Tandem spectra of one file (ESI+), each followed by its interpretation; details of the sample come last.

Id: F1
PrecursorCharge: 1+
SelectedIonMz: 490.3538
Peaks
(455.316 1.000) C29H43O4+ (loss of H2O + NH3)
(177.164 0.812) C13H21+
(86.097 0.420) C5H12N+
(116.070 0.296) C5H10NO2+
(473.330 0.253)
(468.159 0.205)
(79.036 0.205)
(61.001 0.184)
(413.125 0.181)
(87.943 0.179)
(121.101 0.166) C9H13+
ID: Best ion formula, uncertain: C29H48NO5+. A better scan would help confirm this. Retention 15.4 min. Energy setting: 30.

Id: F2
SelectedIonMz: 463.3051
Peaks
(271.206 1.000) C19H27O+
(463.305 0.617) precursor
(253.195 0.590) C19H25+
(289.216 0.559) C19H29O2+
(147.118 0.060) C11H15+
(445.298 0.059)
(159.116 0.058)
(145.102 0.053) C11H13+
(171.118 0.052) C13H15+
(211.146 0.050)
(96.986 0.047)
(307.117 0.046)
(87.979 0.043)
(120.079 0.040)
ID: Likely formula C27H42O6 ([M+H]+, ion C27H43O6+). Retention 15.2 min. Energy setting: 30.

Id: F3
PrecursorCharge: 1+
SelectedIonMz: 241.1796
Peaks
(209.060 1.000)
(223.170 0.514) C14H23O2+ (loss of H2O)
(205.158 0.298) C14H21O+ (loss of 2 H2O)
(149.132 0.191) C11H17+ (loss of C3H8O3)
(95.085 0.175) C7H11+
(57.034 0.148) C3H5O+
(83.086 0.141) C6H11+
(241.178 0.135) precursor
(109.101 0.133) C8H13+
(81.070 0.129) C6H9+
(67.054 0.124) C5H7+
(223.204 0.122)
(154.829 0.111)
(113.018 0.109)
(155.172 0.097)
(63.071 0.093)
ID: Best ion formula, uncertain: C14H25O3+. Retention 15.3 min. Energy setting: 30.

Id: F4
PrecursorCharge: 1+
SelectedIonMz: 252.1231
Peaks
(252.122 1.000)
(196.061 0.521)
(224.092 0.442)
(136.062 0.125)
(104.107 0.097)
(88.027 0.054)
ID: Mass differences fit C2H4 to 224.092, C4H8 to 196.061. Formula candidates: C13H18NO4+ (74% of fragment height). Assuming C13H18NO4+: fragments: 224.092 C11H14NO4+, 196.061 C9H10NO4+, 104.107 C5H14NO+. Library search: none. Retention 15.3 min. Energy setting: 30.

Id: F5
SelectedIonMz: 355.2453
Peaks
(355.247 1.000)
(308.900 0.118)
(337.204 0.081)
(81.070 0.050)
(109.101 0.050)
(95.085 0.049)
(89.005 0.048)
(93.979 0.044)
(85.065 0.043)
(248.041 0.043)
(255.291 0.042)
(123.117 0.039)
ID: Composition C18H36NaO5+; not identified further. This ion alone may not settle the call. Retention 15.2 min. Energy setting: 30.

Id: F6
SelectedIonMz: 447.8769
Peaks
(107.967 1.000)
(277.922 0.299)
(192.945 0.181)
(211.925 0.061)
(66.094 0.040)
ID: Probably not a sample metabolite as such: salt cluster ion, N5O15Na6+. Retention 15.3 min. Energy setting: 30.

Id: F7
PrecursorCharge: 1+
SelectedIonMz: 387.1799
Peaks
(105.070 1.000) C8H9+
(121.065 0.051) C8H9O+
ID: [M+H]+ of C22H26O6; best candidate, uncertain: Cc1ccc(C2OC3COC(c4ccc(C)cc4)OC3C(C(O)CO)O2)cc1. Retention 15.3 min. Energy setting: 30.
Candidates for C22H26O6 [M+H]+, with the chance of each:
  Cc1ccc(C2OC3COC(c4ccc(C)cc4)OC3C(C(O)CO)O2)cc1 (66%)
  Cc1ccccc1C1OC2COC(c3ccccc3C)OC2C(C(O)CO)O1 (3%)
  not listed (31%)

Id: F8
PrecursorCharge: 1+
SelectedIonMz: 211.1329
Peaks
(211.133 1.000) precursor
(123.080 0.487) C8H11O+ (loss of C4H8O2)
(153.091 0.404) C9H13O2+ (loss of C3H6O)
(95.086 0.371) C7H11+
(109.101 0.219) C8H13+
(81.071 0.211) C6H9+
(83.086 0.178) C6H11+
(175.148 0.135)
(67.054 0.127) C5H7+
(69.070 0.123) C5H9+
(71.049 0.117) C4H7O+
(165.128 0.108) C11H17O+ (loss of CH2O2)
(193.159 0.102)
(135.117 0.090) C10H15+ (loss of C2H4O3)
(55.055 0.083) C4H7+
(111.044 0.080) C6H7O2+
(119.086 0.076) C9H11+ (loss of C3H8O3)
(151.112 0.075) C10H15O+ (loss of C2H4O2)
(165.164 0.069)
(85.065 0.068) C5H9O+
(123.117 0.067) C9H15+ (loss of C3H4O3)
(125.097 0.056) C8H13O+ (loss of C4H6O2)
(93.070 0.047) C7H9+
(113.060 0.043) C6H9O2+ (loss of C6H10O)
(133.102 0.040) C10H13+ (loss of C2H6O3)
(165.216 0.036)
ID: Composition C12H19O3+; not identified further. A better scan would help confirm this. Retention 15.3 min. Energy setting: 30.

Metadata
Instrument: Thermo Q Exactive Orbitrap
Preparation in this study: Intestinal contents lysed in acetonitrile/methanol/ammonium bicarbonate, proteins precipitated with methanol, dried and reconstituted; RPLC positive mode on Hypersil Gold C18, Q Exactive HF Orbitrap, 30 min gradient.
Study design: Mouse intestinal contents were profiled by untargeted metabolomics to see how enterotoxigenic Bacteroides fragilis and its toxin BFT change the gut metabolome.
Sample: run type: pooled QC; material: Feces; chromatography: Reversed phase; Thermo Hypersil GOLD aQ (100 x 2.1mm,1.9um)
Dataset: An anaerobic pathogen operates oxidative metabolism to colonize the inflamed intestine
